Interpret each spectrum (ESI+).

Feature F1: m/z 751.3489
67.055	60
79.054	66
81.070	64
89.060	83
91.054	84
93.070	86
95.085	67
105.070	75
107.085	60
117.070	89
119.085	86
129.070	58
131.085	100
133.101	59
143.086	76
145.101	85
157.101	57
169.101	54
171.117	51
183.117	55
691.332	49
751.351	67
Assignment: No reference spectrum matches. Tentative formulas, best first: C33H55N2O17+ (score 0.26, explains 100%); C38H55O15+ (score 0.12, explains 100%); C36H56NaO15+ (score 0.09, explains 100%). Small ions: 171.117 C13H15+, 169.101 C13H13+, 157.101 C12H13+, 145.101 C11H13+, 143.086 C11H11+, 131.085 C10H11+, 129.070 C10H9+, 119.085 C9H11+, 117.070 C9H9+, 107.085 C8H11+, 105.070 C8H9+, 95.085 C7H11+, 93.070 C7H9+, 91.054 C7H7+, 89.060 C4H9O2+, 81.070 C6H9+, 79.054 C6H7+, 67.055 C5H7+. Possible markers: 91.054 (benzyl or tropylium), 89.060 (polyethylene glycol unit). tR 6.0 min.

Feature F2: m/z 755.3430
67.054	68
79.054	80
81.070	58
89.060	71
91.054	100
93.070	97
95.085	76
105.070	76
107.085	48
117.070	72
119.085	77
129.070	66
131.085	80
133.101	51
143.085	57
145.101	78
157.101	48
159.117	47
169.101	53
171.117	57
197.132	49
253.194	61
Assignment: Best ion formula, uncertain: C35H56NaO16+. The call may need more than this one scan. Confidence 0.59. tR 6.0 min.
Peak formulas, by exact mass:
  253.194: C19H25+
  197.132: C15H17+
  171.117: C13H15+
  169.101: C13H13+
  159.117: C12H15+
  157.101: C12H13+
  145.101: C11H13+
  143.085: C11H11+
  131.085: C10H11+
  129.070: C10H9+
  119.085: C9H11+
  117.070: C9H9+
  107.085: C8H11+
  105.070: C8H9+
  95.085: C7H11+
  93.070: C7H9+
  91.054: C7H7+
  89.060: C4H9O2+
  81.070: C6H9+
  79.054: C6H7+
  67.054: C5H7+

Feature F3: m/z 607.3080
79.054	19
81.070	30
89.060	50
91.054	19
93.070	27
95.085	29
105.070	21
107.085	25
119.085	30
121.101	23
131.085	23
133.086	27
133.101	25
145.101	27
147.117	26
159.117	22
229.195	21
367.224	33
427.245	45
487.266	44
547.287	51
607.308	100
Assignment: Likely formula C30H48O11 ([M+Na]+, ion C30H48NaO11+). Another ion of the same compound would help confirm this. Confidence 0.77. tR 6.0 min.
Peak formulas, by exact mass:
  607.308: precursor
  547.287: C28H44NaO9+
  487.266: C26H40NaO7+
  427.245: C24H36NaO5+
  367.224: C22H32NaO3+
  229.195: C17H25+
  159.117: C12H15+
  147.117: C11H15+
  145.101: C11H13+
  131.085: C10H11+
  121.101: C9H13+
  119.085: C9H11+
  107.085: C8H11+
  105.070: C8H9+
  95.085: C7H11+
  93.070: C7H9+
  91.054: C7H7+
  89.060: C4H9O2+
  81.070: C6H9+
  79.054: C6H7+

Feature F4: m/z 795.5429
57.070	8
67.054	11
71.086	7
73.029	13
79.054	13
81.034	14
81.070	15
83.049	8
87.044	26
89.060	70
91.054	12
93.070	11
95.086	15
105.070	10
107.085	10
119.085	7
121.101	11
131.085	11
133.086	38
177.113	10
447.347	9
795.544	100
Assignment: Likely CC(O)COC(C)COC(C)COC(C)COC(C)COC(C)COC(C)COC(C)COC(C)COC(C)COC(C)COC(C)COC(C)CO (C39H80O14, [M+Na]+). Likely class: Organooxygen compounds. Another ion of the same compound would help confirm this. Confidence 0.72. tR 6.0 min.
Peak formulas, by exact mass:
  795.544: precursor
  177.113: C8H17O4+
  131.085: C10H11+
  121.101: C9H13+
  119.085: C9H11+
  107.085: C8H11+
  105.070: C8H9+
  95.086: C7H11+
  93.070: C7H9+
  91.054: C7H7+
  89.060: C4H9O2+
  87.044: C4H7O2+
  83.049: C5H7O+
  81.070: C6H9+
  81.034: C5H5O+
  79.054: C6H7+
  73.029: C3H5O2+
  71.086: C5H11+
  67.054: C5H7+
  57.070: C4H9+

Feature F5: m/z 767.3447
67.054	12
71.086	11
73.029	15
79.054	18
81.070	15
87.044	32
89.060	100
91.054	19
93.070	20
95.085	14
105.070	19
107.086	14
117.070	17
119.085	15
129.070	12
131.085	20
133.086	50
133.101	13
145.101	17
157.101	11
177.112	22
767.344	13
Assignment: Best ion formula, uncertain: C36H56NaO16+. Another ion of the same compound would help confirm this. Confidence 0.72. tR 6.0 min.
Peak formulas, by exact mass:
  767.344: precursor
  177.112: C8H17O4+
  157.101: C12H13+
  145.101: C11H13+
  131.085: C10H11+
  129.070: C10H9+
  119.085: C9H11+
  117.070: C9H9+
  107.086: C8H11+
  105.070: C8H9+
  95.085: C7H11+
  93.070: C7H9+
  91.054: C7H7+
  89.060: C4H9O2+
  87.044: C4H7O2+
  81.070: C6H9+
  79.054: C6H7+
  73.029: C3H5O2+
  71.086: C5H11+
  67.054: C5H7+

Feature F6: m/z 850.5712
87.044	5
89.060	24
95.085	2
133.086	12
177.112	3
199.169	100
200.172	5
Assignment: [M+NH4]+ of C40H80O17; best candidate, uncertain: CCCCCCCCCC(=O)OCCOCCOCCOCCOCCOCCOCCOCCOCCOCCOCCOCCOCCOCCOCCO. Likely class: Fatty Acyls. Confidence 0.68. tR 5.9 min.
Possible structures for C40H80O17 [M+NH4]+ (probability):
  CCCCCCCCCC(=O)OCCOCCOCCOCCOCCOCCOCCOCCOCCOCCOCCOCCOCCOCCOCCO 68%
  not listed 32%
Peak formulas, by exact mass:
  199.169: C12H23O2+
  89.060: C4H9O2+
  87.044: C4H7O2+

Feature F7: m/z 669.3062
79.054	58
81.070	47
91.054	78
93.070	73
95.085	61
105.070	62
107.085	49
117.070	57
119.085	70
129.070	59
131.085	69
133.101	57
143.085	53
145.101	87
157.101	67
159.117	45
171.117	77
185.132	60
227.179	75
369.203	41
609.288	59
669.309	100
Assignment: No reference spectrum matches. Tentative formulas, best first: C28H49N2O16+ (score 0.39, explains 100%); C40H45O9+ (score 0.15, explains 95%). Neutral losses: C2H4O2 to 609.288. Small ions: 171.117 C13H15+, 159.117 C12H15+, 157.101 C12H13+, 145.101 C11H13+, 143.085 C11H11+, 131.085 C10H11+, 129.070 C10H9+, 119.085 C9H11+, 117.070 C9H9+, 107.085 C8H11+, 105.070 C8H9+, 95.085 C7H11+, 93.070 C7H9+, 91.054 C7H7+, 81.070 C6H9+, 79.054 C6H7+. Possible markers: 91.054 (benzyl or tropylium). tR 5.9 min.

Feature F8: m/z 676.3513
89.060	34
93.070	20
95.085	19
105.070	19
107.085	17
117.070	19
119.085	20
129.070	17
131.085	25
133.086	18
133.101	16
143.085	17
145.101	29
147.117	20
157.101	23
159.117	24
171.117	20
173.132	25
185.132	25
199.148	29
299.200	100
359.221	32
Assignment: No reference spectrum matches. Tentative formulas, best first: C32H54NO14+ (score 0.58, explains 100%). Top candidate: [M+NH4]+ of C32H50O14. Assuming C32H54NO14+: peaks explained: 359.221 C22H31O4+, 299.200 C20H27O2+, 199.148 C15H19+, 185.132 C14H17+, 173.132 C13H17+, 171.117 C13H15+, 159.117 C12H15+, 157.101 C12H13+, 147.117 C11H15+, 145.101 C11H13+, 143.085 C11H11+, 131.085 C10H11+, 129.070 C10H9+, 119.085 C9H11+, 117.070 C9H9+, 107.085 C8H11+, 105.070 C8H9+, 95.085 C7H11+, 93.070 C7H9+, 89.060 C4H9O2+. tR 6.0 min.

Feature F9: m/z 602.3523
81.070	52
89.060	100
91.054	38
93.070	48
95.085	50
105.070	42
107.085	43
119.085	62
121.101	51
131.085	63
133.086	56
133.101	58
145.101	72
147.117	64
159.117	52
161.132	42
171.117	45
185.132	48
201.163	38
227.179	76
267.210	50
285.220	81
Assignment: Likely formula C30H48O11 ([M+NH4]+, ion C30H52NO11+). This scan alone may not settle the call. Confidence 0.83. tR 6.1 min.
Peak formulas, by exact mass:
  285.220: C20H29O+
  267.210: C20H27+
  227.179: C17H23+
  201.163: C15H21+
  185.132: C14H17+
  171.117: C13H15+
  161.132: C12H17+
  159.117: C12H15+
  147.117: C11H15+
  145.101: C11H13+
  131.085: C10H11+
  121.101: C9H13+
  119.085: C9H11+
  107.085: C8H11+
  105.070: C8H9+
  95.085: C7H11+
  93.070: C7H9+
  91.054: C7H7+
  89.060: C4H9O2+
  81.070: C6H9+

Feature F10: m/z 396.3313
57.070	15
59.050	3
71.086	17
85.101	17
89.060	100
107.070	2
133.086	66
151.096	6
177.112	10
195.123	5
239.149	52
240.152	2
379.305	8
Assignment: [M+NH4]+ of C20H42O6; a weak lead is 2-[2-[2-[2-(2-decoxyethoxy)ethoxy]ethoxy]ethoxy]ethanol, CCCCCCCCCCOCCOCCOCCOCCOCCO or something close to it. Likely class: Organooxygen compounds. Confidence 0.52. tR 6.1 min.
Possible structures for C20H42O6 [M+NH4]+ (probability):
  2-[2-[2-[2-(2-decoxyethoxy)ethoxy]ethoxy]ethoxy]ethanol, CCCCCCCCCCOCCOCCOCCOCCOCCO 52%
  CCCCC(C)CCCCOCCOCCOCCOCCOCCO 6%
  CCCCCCC(C)CCOCCOCCOCCOCCOCCO 5%
  CC(C)CCCCCCCOCCOCCOCCOCCOCCO 4%
  CCCCCC(C)CCCOCCOCCOCCOCCOCCO 4%
  not listed 29%
Peak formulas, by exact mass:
  379.305: C20H43O6+
  239.149: C10H23O6+
  195.123: C8H19O5+
  177.112: C8H17O4+
  151.096: C6H15O4+
  89.060: C4H9O2+
  85.101: C6H13+
  71.086: C5H11+
  57.070: C4H9+

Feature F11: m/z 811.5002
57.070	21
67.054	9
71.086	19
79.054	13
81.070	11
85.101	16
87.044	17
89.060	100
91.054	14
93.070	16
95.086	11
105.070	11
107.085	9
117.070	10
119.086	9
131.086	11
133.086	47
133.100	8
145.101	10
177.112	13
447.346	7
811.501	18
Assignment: [M+Na]+ of C38H76O16; best candidate, uncertain: CCCCCCCCCC(=O)OCCOCCOCCOCCOCCOCCOCCOCCOCCOCCOCCOCCOCCOCCO. Likely class: Fatty Acyls. Another ion of the same compound would help confirm this. Confidence 0.68. tR 5.9 min.
Peak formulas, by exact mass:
  811.501: precursor
  177.112: C8H17O4+
  145.101: C11H13+
  131.086: C10H11+
  119.086: C9H11+
  117.070: C9H9+
  107.085: C8H11+
  105.070: C8H9+
  95.086: C7H11+
  93.070: C7H9+
  91.054: C7H7+
  89.060: C4H9O2+
  87.044: C4H7O2+
  85.101: C6H13+
  81.070: C6H9+
  79.054: C6H7+
  71.086: C5H11+
  67.054: C5H7+
  57.070: C4H9+

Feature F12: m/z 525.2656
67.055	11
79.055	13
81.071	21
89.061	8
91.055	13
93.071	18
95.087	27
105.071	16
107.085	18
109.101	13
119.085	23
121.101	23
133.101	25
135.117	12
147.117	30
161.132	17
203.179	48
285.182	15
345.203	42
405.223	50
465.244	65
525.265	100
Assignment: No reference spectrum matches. No confident formula. Neutral losses: C2H4O2 to 465.244, C6H12O6 to 345.203. Small ions: 161.132 C12H17+, 147.117 C11H15+, 135.117 C10H15+, 121.101 C9H13+, 119.085 C9H11+, 109.101 C8H13+, 107.085 C8H11+. tR 6.0 min.

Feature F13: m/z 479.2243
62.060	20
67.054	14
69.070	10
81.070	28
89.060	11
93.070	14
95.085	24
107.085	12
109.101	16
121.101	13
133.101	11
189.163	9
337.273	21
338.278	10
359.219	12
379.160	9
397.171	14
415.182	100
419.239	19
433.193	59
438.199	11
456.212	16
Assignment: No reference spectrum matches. No confident formula. Small ions: 121.101 C9H13+, 109.101 C8H13+, 107.085 C8H11+, 95.085 C7H11+, 93.070 C7H9+, 89.060 C4H9O2+, 81.070 C6H9+, 69.070 C5H9+, 67.054 C5H7+, 62.060 C2H8NO+. tR 6.0 min.

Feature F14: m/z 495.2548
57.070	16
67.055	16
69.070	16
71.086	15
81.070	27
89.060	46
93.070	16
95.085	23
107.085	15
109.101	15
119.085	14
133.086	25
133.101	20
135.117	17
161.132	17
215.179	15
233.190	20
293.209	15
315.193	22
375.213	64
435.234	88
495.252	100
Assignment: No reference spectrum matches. Tentative formulas, best first: C21H39N2O11+ (score 0.22, explains 95%). Neutral losses: C2H4O2 to 435.234, C6H12O6 to 315.193. Small ions: 161.132 C12H17+, 135.117 C10H15+, 119.085 C9H11+, 109.101 C8H13+, 107.085 C8H11+, 95.085 C7H11+, 93.070 C7H9+, 89.060 C4H9O2+, 81.070 C6H9+, 71.086 C5H11+, 69.070 C5H9+, 67.055 C5H7+, 57.070 C4H9+. Possible markers: 89.060 (polyethylene glycol unit). tR 6.0 min.

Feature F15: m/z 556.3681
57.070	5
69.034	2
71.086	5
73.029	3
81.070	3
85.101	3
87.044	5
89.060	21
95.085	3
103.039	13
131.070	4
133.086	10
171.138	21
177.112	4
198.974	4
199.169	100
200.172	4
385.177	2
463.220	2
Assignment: [M+NH4]+ of C26H50O11; best candidate, uncertain: CCCCCCCCCC(=O)OCCOCCOCCOCCOCCOCCOCCOCC(=O)O. Likely class: Carboxylic acids and derivatives. Confidence 0.62. tR 5.9 min.
Possible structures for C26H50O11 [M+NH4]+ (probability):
  CCCCCCCCCC(=O)OCCOCCOCCOCCOCCOCCOCCOCC(=O)O 62%
  not listed 38%
Peak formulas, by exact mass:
  199.169: C12H23O2+
  171.138: C10H19O2+
  103.039: C4H7O3+
  89.060: C4H9O2+
  87.044: C4H7O2+
  71.086: C5H11+
  57.070: C4H9+

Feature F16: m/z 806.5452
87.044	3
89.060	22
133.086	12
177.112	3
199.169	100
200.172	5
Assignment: Likely CCCCCCCCCC(=O)OCCOCCOCCOCCOCCOCCOCCOCCOCCOCCOCCOCCOCCOCCO (C38H76O16, [M+NH4]+). Likely class: Fatty Acyls. Confidence 0.73. tR 5.9 min.
Possible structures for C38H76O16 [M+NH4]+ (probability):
  CCCCCCCCCC(=O)OCCOCCOCCOCCOCCOCCOCCOCCOCCOCCOCCOCCOCCOCCO 73%
  not listed 27%
Peak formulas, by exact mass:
  199.169: C12H23O2+
  89.060: C4H9O2+

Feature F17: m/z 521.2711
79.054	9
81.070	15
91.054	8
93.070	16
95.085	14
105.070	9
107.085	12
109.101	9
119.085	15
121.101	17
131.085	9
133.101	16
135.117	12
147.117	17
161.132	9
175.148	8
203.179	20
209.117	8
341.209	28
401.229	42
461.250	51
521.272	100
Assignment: Best ion formula, uncertain: C26H42NaO9+. Confidence 0.63. tR 5.9 min.
Peak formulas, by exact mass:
  521.272: precursor
  461.250: C24H38NaO7+
  401.229: C22H34NaO5+
  341.209: C20H30NaO3+
  209.117: C12H17O3+
  203.179: C15H23+
  175.148: C13H19+
  161.132: C12H17+
  147.117: C11H15+
  135.117: C10H15+
  131.085: C10H11+
  121.101: C9H13+
  119.085: C9H11+
  109.101: C8H13+
  107.085: C8H11+
  105.070: C8H9+
  95.085: C7H11+
  93.070: C7H9+
  91.054: C7H7+
  81.070: C6H9+
  79.054: C6H7+

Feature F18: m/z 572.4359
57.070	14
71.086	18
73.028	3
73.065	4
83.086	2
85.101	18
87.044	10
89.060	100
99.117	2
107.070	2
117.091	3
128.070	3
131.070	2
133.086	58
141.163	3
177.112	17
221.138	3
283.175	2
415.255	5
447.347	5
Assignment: [M+NH4]+ of C28H58O10; a weak lead is CCCCCCCCCCOCCOCCOCCOCCOCCOCCOCCOCCOCCO or something close to it. Likely class: Organooxygen compounds. Confidence 0.53. tR 6.1 min.
Possible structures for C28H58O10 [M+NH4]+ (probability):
  CCCCCCCCCCOCCOCCOCCOCCOCCOCCOCCOCCOCCO 53%
  CC(C)CCCCCCCOCCOCCOCCOCCOCCOCCOCCOCCOCCO 4%
  not listed 43%
Peak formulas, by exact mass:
  415.255: C18H39O10+
  177.112: C8H17O4+
  89.060: C4H9O2+
  87.044: C4H7O2+
  85.101: C6H13+
  73.065: C4H9O+
  71.086: C5H11+
  57.070: C4H9+

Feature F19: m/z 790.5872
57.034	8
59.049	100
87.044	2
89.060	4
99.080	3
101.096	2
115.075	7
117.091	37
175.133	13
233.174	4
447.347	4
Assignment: Likely CC(O)COC(C)COC(C)COC(C)COC(C)COC(C)COC(C)COC(C)COC(C)COC(C)COC(C)COC(C)COC(C)CO (C39H80O14, [M+NH4]+). Likely class: Organooxygen compounds. Confidence 0.77. tR 6.0 min.
Possible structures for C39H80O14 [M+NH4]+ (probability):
  CC(O)COC(C)COC(C)COC(C)COC(C)COC(C)COC(C)COC(C)COC(C)COC(C)COC(C)COC(C)COC(C)CO 77%
  not listed 23%
Peak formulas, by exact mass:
  175.133: C9H19O3+
  117.091: C6H13O2+
  115.075: C6H11O2+
  59.049: C3H7O+
  57.034: C3H5O+

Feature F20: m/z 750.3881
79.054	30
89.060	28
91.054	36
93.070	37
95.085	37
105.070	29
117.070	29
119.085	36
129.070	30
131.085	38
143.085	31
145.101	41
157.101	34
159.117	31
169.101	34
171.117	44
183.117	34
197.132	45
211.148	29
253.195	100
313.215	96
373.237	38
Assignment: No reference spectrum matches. Tentative formulas, best first: C35H60NO16+ (score 0.71, explains 100%). Top candidate: [M+NH4]+ of C35H56O16. Assuming C35H60NO16+: peaks explained: 373.237 C23H33O4+, 313.215 C21H29O2+, 253.195 C19H25+, 211.148 C16H19+, 197.132 C15H17+, 183.117 C14H15+, 171.117 C13H15+, 169.101 C13H13+, 159.117 C12H15+, 157.101 C12H13+, 145.101 C11H13+, 143.085 C11H11+, 131.085 C10H11+, 129.070 C10H9+, 119.085 C9H11+, 117.070 C9H9+, 105.070 C8H9+, 95.085 C7H11+, 93.070 C7H9+, 91.054 C7H7+, 89.060 C4H9O2+, 79.054 C6H7+. tR 6.1 min.

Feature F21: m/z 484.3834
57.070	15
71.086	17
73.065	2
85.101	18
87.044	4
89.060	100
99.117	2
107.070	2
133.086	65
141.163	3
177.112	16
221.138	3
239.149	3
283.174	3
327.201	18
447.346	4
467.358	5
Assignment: [M+NH4]+ of C24H50O8; a weak lead is CCCCCCCCCCOCCOCCOCCOCCOCCOCCOCCO or something close to it. Likely class: Organooxygen compounds. Confidence 0.67. tR 6.1 min.
Possible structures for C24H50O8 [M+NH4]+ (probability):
  CCCCCCCCCCOCCOCCOCCOCCOCCOCCOCCO 67%
  not listed 33%
Peak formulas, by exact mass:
  467.358: C24H51O8+
  327.201: C14H31O8+
  177.112: C8H17O4+
  89.060: C4H9O2+
  85.101: C6H13+
  71.086: C5H11+
  57.070: C4H9+

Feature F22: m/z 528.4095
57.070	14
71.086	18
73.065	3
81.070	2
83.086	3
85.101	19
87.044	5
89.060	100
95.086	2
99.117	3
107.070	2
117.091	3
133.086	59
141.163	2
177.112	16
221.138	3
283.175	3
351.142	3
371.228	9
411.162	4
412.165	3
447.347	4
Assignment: [M+NH4]+ of C26H54O9; probably CCCCCCCCCCOCCOCCOCCOCCOCCOCCOCCOCCO or a near isomer. Likely class: Organooxygen compounds. Confidence 0.70. tR 6.1 min.
Possible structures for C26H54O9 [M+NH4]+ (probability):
  CCCCCCCCCCOCCOCCOCCOCCOCCOCCOCCOCCO 70%
  not listed 30%
Peak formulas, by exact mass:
  371.228: C16H35O9+
  177.112: C8H17O4+
  89.060: C4H9O2+
  87.044: C4H7O2+
  85.101: C6H13+
  71.086: C5H11+
  57.070: C4H9+

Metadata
Organism: Homo sapiens
MS platform: Q Exactive
Study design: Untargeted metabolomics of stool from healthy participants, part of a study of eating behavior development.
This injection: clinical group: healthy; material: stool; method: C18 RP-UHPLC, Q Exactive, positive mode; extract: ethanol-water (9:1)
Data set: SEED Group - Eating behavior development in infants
